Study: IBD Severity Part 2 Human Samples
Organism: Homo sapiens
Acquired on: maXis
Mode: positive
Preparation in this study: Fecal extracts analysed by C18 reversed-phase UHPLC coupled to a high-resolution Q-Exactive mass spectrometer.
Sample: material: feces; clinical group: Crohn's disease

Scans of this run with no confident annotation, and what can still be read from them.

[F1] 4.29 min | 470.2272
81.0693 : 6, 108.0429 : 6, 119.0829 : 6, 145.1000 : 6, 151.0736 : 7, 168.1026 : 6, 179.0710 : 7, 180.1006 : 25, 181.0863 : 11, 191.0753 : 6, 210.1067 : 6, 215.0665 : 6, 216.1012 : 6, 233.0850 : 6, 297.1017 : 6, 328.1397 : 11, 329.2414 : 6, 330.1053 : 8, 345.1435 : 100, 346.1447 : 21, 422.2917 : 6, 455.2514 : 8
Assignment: Small ions: 145.1000 C11H13+, 81.0693 C6H9+. No confident formula. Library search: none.

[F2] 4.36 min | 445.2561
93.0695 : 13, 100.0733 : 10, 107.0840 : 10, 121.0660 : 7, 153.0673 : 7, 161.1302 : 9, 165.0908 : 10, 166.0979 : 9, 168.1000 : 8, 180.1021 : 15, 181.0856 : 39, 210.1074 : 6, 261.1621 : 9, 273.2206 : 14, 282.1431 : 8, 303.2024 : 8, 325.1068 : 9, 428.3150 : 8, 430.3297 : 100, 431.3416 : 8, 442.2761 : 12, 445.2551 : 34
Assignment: Small ions: 93.0695 C7H9+. No confident formula. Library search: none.

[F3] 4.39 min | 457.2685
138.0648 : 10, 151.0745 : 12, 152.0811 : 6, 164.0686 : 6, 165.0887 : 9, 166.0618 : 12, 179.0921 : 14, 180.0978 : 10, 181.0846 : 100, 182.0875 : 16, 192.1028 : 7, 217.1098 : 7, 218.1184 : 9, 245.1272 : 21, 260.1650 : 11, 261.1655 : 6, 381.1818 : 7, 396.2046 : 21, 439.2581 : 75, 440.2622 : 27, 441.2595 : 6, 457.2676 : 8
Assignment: Mass differences fit H2O to 439.2581. Likely formula C26H36N2O5 ([M+H]+, ion C26H37N2O5+). Class: Benzene and substituted derivatives.

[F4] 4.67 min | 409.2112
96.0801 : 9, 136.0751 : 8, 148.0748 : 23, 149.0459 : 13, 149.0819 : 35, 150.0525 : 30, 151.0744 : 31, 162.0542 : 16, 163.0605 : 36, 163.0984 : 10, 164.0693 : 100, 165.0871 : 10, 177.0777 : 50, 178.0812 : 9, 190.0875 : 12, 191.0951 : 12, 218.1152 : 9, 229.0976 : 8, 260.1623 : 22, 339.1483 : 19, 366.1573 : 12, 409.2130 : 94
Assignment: Small ions: 96.0801 C6H10N+. No confident formula. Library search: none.

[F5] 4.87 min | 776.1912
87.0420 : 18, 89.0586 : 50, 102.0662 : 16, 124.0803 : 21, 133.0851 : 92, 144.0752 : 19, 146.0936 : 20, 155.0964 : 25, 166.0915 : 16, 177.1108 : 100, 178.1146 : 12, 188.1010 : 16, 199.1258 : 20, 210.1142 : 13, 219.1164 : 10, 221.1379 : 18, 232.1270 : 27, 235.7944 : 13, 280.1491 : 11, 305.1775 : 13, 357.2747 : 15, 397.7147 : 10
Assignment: Small ions: 89.0586 C4H9O2+, 87.0420 C4H7O2+. Commonly read as 89.0586 (polyethylene glycol unit), though other structures fit. No confident formula. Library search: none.

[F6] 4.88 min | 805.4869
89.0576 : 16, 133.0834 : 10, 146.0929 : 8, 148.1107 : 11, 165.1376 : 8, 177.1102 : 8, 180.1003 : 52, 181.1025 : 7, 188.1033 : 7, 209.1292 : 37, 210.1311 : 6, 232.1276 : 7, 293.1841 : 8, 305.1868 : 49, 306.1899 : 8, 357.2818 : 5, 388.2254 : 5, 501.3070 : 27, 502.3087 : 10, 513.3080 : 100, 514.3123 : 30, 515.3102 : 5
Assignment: Small ions: 165.1376 C10H17N2+, 89.0576 C4H9O2+. Commonly read as 89.0576 (polyethylene glycol unit), though other structures fit. No confident formula. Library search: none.

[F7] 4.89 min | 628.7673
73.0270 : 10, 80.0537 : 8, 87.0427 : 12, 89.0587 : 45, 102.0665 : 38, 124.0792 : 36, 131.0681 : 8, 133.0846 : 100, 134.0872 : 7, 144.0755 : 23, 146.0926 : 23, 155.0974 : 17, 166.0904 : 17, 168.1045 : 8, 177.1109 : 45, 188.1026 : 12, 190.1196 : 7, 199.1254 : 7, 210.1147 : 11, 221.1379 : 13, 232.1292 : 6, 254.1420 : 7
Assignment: Small ions: 89.0587 C4H9O2+, 87.0427 C4H7O2+, 73.0270 C3H5O2+. Commonly read as 89.0587 (polyethylene glycol unit), though other structures fit. No confident formula. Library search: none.

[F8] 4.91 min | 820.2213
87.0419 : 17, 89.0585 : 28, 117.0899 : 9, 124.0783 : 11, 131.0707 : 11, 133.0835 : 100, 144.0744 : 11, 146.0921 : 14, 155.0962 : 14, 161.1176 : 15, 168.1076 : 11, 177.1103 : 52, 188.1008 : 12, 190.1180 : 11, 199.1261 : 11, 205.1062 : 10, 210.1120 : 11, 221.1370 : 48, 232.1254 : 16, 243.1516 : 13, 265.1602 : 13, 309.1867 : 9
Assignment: Small ions: 89.0585 C4H9O2+, 87.0419 C4H7O2+. Commonly read as 89.0585 (polyethylene glycol unit), though other structures fit. No confident formula. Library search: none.

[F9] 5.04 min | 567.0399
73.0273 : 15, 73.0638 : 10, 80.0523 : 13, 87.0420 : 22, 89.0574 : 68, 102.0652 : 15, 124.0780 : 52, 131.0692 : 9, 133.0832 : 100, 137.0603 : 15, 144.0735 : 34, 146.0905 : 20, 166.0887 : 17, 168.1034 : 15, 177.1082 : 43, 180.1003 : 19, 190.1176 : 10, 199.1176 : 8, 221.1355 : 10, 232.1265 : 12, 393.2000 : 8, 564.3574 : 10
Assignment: Small ions: 89.0574 C4H9O2+, 87.0420 C4H7O2+, 73.0273 C3H5O2+. Commonly read as 89.0574 (polyethylene glycol unit), though other structures fit. No confident formula. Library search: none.

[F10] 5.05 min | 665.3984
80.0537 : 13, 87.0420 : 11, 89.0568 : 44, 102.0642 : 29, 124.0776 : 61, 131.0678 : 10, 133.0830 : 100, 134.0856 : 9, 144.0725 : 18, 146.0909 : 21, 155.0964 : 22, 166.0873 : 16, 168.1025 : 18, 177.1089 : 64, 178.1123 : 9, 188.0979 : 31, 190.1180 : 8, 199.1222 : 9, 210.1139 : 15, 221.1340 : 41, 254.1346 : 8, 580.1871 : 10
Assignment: Small ions: 87.0420 C4H7O2+. No confident formula. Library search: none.

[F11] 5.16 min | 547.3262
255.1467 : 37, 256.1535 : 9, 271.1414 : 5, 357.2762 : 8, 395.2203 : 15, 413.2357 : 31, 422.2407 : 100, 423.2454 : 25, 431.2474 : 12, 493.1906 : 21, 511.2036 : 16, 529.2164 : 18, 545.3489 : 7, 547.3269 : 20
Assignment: Likely formula C32H42N4O4 ([M+H]+, ion C32H43N4O4+).

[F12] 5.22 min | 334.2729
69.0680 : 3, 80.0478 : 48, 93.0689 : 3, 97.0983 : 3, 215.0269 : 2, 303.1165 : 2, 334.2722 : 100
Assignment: [M]+ of C21H36NO2; probably 16-pyridin-1-ium-1-ylhexadecanoic acid, O=C(O)CCCCCCCCCCCCCCC[n+]1ccccc1 or a near isomer.
Ranked candidates for C21H36NO2 [M]+: 16-pyridin-1-ium-1-ylhexadecanoic acid, O=C(O)CCCCCCCCCCCCCCC[n+]1ccccc1 0.71; other 0.29

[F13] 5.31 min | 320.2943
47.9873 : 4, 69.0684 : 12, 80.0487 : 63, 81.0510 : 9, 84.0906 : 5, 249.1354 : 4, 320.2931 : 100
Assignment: Likely formula C21H38NO ([M]+, ion C21H38NO+). Class: Pyridines and derivatives.
Ranked candidates for C21H38NO [M]+: 16-pyridin-1-ium-1-ylhexadecan-1-ol, OCCCCCCCCCCCCCCCC[n+]1ccccc1 0.16; other 0.84

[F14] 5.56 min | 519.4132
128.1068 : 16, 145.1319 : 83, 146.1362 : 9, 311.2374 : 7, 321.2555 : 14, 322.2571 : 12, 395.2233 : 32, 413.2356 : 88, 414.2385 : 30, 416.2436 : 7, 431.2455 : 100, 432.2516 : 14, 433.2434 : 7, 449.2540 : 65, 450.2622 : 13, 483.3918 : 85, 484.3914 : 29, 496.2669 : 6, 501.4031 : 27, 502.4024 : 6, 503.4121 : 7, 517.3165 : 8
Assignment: Mass differences fit 2 H2O to 483.3918. Likely formula C31H54N2O4 ([M+H]+, ion C31H55N2O4+). Some main peaks are unassigned, so the spectrum may be mixed.

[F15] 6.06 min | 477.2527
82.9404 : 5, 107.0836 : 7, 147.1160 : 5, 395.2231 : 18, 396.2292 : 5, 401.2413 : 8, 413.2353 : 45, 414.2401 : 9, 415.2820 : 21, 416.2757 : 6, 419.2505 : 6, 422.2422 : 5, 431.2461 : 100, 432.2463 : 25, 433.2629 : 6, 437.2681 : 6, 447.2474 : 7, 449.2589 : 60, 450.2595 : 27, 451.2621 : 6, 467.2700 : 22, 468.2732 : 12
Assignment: Mass differences fit CH2O2 to 431.2461, CH2O2 + H2O to 413.2353. Small ions: 147.1160 C11H15+. No confident formula. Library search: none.

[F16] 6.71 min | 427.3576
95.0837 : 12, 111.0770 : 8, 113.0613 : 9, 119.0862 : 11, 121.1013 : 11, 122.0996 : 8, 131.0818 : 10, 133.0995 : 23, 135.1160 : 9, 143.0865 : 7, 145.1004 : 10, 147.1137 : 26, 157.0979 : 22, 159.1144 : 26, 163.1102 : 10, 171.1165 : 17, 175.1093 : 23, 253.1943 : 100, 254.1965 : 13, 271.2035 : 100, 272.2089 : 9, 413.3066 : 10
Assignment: Ion formula probably C29H47O2+.

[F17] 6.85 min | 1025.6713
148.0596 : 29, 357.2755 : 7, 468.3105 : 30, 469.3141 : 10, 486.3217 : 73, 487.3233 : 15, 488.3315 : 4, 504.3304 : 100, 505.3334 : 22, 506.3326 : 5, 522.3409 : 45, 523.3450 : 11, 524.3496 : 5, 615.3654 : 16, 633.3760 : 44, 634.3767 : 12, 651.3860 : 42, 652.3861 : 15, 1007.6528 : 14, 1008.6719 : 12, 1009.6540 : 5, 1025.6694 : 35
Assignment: Mass differences fit H2O to 1007.6528. Ion formula probably C62H91N2O10+. What was isolated is the M+2 isotope of that ion.

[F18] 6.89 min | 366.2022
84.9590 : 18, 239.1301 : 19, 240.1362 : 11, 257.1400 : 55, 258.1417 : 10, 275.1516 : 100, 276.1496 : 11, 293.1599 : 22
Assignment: [M+Na]+ of C21H29NO3; best candidate, uncertain: Piperolein B, O=C(CCCCCCC=Cc1ccc2c(c1)OCO2)N1CCCCC1. Another ion of the same compound would help confirm this.

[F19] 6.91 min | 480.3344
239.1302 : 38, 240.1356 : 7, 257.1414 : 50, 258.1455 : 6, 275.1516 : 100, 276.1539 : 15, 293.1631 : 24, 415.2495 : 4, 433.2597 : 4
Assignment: Ranked ion formulas (unconfirmed): C24H50NO6S+, score 0.21. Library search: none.

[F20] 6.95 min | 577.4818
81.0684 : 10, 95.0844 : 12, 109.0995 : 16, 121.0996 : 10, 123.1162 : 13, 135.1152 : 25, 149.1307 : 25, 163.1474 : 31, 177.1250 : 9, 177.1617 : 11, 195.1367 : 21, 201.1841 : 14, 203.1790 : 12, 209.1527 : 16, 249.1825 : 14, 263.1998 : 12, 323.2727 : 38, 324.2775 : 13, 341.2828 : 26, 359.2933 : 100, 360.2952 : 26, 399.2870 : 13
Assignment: Ion formula probably C36H65O5+. This spectrum alone may not be enough to confirm it.

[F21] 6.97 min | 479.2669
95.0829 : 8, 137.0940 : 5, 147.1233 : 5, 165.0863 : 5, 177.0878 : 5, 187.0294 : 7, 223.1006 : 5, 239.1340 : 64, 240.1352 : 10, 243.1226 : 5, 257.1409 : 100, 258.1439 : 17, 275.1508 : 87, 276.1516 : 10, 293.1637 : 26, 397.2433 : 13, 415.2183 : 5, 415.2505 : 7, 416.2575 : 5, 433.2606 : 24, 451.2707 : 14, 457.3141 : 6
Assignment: Mass differences fit CO to 451.2707, CH2O2 to 433.2606. No confident formula. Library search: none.

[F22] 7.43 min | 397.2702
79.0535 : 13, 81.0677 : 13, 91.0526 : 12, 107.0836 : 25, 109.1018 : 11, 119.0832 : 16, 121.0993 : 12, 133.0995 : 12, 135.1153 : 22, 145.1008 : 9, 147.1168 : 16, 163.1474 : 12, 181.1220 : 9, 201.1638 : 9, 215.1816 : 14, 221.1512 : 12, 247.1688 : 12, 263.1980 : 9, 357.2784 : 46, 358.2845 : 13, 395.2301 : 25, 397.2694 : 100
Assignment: Small ions: 163.1474 C12H19+, 109.1018 C8H13+. No confident formula. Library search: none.
